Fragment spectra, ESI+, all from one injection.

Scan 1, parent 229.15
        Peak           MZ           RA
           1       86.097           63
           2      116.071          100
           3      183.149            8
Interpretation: By mass alone: 86.097 C5H12N+. Commonly read as 86.097 (leucine or isoleucine immonium), though other structures fit. tR 0.5 min.

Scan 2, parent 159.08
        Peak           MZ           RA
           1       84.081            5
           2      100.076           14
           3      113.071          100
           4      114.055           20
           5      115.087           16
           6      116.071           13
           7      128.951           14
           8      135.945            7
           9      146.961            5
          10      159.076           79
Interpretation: By mass alone: 84.081 C5H10N+. tR 0.4 min.

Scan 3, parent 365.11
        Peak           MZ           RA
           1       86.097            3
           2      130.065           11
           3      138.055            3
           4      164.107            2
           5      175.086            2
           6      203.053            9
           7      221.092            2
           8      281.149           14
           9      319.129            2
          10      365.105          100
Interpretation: By mass alone: 164.107 C10H14NO+, 130.065 C9H8N+, 86.097 C5H12N+. Commonly read as 130.065 (indole methylene), 86.097 (leucine or isoleucine immonium), though other structures fit. tR 0.4 min.

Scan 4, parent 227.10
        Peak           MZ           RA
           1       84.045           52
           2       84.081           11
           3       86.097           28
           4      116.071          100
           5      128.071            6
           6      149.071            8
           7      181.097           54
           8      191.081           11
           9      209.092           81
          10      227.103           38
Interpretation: By mass alone: 128.071 C6H10NO2+, 116.071 C5H10NO2+, 86.097 C5H12N+, 84.081 C5H10N+, 84.045 C4H6NO+. Commonly read as 86.097 (leucine or isoleucine immonium), 84.045 (glutamate or glutamine fragment), though other structures fit. tR 0.5 min.

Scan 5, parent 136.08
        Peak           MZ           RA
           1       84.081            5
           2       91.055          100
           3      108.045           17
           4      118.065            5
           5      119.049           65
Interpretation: Unknown. tR 0.4 min.

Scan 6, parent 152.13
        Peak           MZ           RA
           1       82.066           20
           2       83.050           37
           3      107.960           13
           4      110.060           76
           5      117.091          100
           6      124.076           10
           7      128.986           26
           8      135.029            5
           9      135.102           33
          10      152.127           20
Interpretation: By mass alone: 135.102 C6H15O3+, 82.066 C5H8N+. tR 0.6 min.

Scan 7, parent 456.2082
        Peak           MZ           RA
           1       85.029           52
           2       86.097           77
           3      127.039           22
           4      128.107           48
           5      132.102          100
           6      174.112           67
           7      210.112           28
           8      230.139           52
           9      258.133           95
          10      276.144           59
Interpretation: By mass alone: 128.107 C7H14NO+, 127.039 C6H7O3+, 86.097 C5H12N+, 85.029 C4H5O2+. Commonly read as 86.097 (leucine or isoleucine immonium), though other structures fit. tR 0.5 min.

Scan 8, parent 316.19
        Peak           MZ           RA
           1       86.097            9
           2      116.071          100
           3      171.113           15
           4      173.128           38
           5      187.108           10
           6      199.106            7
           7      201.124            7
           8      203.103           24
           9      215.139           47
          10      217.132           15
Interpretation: By mass alone: 116.071 C5H10NO2+, 86.097 C5H12N+. tR 0.5 min.

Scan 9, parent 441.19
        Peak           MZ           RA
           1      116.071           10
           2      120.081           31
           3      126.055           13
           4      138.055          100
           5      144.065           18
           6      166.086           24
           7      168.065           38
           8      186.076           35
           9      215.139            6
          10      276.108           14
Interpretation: By mass alone: 144.065 C6H10NO3+, 126.055 C6H8NO2+, 120.081 C8H10N+, 116.071 C5H10NO2+. Commonly read as 120.081 (phenylalanine immonium), though other structures fit. tR 0.5 min.

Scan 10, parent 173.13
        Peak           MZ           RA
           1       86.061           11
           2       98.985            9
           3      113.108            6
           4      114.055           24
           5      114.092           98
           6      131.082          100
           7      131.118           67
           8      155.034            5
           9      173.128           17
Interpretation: By mass alone: 131.082 C5H11N2O2+, 114.092 C6H12NO+, 114.055 C5H8NO2+, 113.108 C6H13N2+, 86.061 C4H8NO+. tR 0.4 min.

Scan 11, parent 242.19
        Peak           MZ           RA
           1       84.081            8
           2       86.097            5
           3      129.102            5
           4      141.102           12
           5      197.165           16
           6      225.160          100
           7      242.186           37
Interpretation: By mass alone: 86.097 C5H12N+, 84.081 C5H10N+. tR 0.5 min.

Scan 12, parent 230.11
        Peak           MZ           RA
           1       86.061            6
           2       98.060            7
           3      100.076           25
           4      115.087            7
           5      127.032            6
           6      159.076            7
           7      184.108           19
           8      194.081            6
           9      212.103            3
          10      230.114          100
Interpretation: By mass alone: 115.087 C5H11N2O+, 100.076 C5H10NO+, 86.061 C4H8NO+. tR 0.4 min.

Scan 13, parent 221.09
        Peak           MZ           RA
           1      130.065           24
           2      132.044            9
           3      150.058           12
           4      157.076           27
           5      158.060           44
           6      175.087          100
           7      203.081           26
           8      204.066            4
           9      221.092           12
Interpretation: Unassigned. tR 0.4 min.

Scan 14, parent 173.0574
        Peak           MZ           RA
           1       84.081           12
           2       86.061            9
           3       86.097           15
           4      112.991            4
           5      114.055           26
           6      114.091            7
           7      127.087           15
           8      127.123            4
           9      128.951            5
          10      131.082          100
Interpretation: By mass alone: 114.055 C5H8NO2+, 86.061 C4H8NO+. tR 0.6 min.

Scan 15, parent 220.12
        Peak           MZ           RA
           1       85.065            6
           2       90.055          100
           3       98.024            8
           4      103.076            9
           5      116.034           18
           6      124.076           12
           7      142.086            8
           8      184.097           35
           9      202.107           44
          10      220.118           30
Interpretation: By mass alone: 116.034 C4H6NO3+, 103.076 C5H11O2+, 90.055 C3H8NO2+, 85.065 C5H9O+. tR 0.5 min.

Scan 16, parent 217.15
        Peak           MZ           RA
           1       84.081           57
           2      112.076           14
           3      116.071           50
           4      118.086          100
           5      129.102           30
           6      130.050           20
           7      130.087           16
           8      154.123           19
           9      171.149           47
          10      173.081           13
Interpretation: By mass alone: 84.081 C5H10N+. Commonly read as 84.081 (lysine or pipecolate immonium), though other structures fit. tR 0.4 min.

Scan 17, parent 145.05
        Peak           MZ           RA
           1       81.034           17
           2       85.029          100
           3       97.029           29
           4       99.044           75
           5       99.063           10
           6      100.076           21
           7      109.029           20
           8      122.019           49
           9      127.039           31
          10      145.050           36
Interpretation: By mass alone: 127.039 C6H7O3+, 99.044 C5H7O2+, 97.029 C5H5O2+, 85.029 C4H5O2+, 81.034 C5H5O+. tR 0.4 min.

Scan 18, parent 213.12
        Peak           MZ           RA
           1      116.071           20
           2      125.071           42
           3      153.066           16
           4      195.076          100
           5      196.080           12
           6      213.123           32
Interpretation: By mass alone: 116.071 C5H10NO2+. tR 0.4 min.

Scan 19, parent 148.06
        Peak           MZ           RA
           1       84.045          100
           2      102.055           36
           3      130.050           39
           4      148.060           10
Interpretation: By mass alone: 130.050 C5H8NO3+, 102.055 C4H8NO2+, 84.045 C4H6NO+. Commonly read as 84.045 (glutamate or glutamine fragment), though other structures fit. tR 0.5 min.

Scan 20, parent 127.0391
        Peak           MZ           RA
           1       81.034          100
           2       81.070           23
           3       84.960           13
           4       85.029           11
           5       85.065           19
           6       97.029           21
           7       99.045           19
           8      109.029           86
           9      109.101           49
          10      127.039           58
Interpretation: By mass alone: 109.029 C6H5O2+, 99.045 C5H7O2+, 97.029 C5H5O2+, 85.029 C4H5O2+, 81.034 C5H5O+. tR 0.5 min.

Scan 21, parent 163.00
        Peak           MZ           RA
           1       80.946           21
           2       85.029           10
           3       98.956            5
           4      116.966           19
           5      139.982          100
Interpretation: Likely inorganic or metal-containing ion. tR 0.6 min.

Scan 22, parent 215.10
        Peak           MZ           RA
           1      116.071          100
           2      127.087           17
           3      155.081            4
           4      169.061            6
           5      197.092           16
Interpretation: By mass alone: 169.061 C7H9N2O3+, 116.071 C5H10NO2+. tR 0.5 min.

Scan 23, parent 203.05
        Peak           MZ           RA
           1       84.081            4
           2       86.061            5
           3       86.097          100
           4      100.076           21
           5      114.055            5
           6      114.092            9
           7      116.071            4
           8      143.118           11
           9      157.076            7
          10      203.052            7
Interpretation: By mass alone: 157.076 C10H9N2+, 100.076 C5H10NO+. tR 0.4 min.

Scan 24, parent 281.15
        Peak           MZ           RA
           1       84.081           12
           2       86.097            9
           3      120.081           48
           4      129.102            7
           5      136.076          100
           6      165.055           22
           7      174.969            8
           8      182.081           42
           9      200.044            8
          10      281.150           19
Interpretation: By mass alone: 120.081 C8H10N+, 86.097 C5H12N+, 84.081 C5H10N+. Commonly read as 120.081 (phenylalanine immonium), though other structures fit. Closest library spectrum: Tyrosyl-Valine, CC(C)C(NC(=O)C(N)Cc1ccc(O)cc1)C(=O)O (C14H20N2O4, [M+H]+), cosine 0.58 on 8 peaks; too weak to name it. tR 0.5 min.

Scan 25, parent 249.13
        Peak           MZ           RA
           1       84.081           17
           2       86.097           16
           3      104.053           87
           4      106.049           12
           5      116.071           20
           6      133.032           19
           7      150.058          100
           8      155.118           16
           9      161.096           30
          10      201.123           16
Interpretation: Unknown. tR 0.5 min.

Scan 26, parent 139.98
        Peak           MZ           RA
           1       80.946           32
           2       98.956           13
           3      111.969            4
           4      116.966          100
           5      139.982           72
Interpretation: Likely inorganic or metal-containing ion. tR 0.5 min.

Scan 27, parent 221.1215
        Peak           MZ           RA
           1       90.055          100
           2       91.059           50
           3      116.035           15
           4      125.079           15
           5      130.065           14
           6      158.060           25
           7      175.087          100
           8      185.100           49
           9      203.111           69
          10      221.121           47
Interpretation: Composition C9H18NO5+; not identified further. What was isolated is the M+1 isotope of that ion. tR 0.5 min.

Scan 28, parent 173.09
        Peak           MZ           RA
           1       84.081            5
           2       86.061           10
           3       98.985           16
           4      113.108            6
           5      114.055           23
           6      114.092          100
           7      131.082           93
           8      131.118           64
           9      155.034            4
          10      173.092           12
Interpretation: By mass alone: 131.082 C5H11N2O2+. tR 0.5 min.

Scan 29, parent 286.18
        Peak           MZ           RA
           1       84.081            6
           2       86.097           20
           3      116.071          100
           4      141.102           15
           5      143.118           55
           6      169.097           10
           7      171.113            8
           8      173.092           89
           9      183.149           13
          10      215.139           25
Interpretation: By mass alone: 116.071 C5H10NO2+, 86.097 C5H12N+, 84.081 C5H10N+. Commonly read as 86.097 (leucine or isoleucine immonium), though other structures fit. tR 0.5 min.

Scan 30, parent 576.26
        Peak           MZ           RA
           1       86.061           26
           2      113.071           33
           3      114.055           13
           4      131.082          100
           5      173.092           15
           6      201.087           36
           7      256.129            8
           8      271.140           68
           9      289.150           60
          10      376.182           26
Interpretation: By mass alone: 173.092 C7H13N2O3+, 131.082 C5H11N2O2+, 114.055 C5H8NO2+, 113.071 C5H9N2O+, 86.061 C4H8NO+. tR 0.4 min.

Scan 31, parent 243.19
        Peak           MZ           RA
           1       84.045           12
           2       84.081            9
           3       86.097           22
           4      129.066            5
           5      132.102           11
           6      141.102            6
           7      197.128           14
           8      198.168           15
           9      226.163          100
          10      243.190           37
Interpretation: Ion formula probably C12H24N3O2+. What was isolated is the M+1 isotope of that ion. tR 0.5 min.

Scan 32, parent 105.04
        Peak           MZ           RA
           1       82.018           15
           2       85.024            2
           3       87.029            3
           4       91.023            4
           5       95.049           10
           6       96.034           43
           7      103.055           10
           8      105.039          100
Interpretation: No confident match or formula. tR 0.6 min.

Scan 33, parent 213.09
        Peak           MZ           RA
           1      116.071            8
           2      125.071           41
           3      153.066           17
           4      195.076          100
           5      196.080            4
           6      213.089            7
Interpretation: No annotation. tR 0.4 min.

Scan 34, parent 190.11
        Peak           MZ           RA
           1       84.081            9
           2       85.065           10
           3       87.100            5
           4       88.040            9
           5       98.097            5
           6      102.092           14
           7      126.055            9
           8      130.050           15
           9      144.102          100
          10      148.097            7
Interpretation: By mass alone: 84.081 C5H10N+. tR 0.4 min.

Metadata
Sample origin: Streptomyces albus
Acquired on: Q Exactive
Preparation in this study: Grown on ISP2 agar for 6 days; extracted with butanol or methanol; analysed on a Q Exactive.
Time: 6 days
Extract: methanol
Strain: ATCC 21838
Medium: ISP2 agar
Data set: Streptomyces albus ATCC 21838
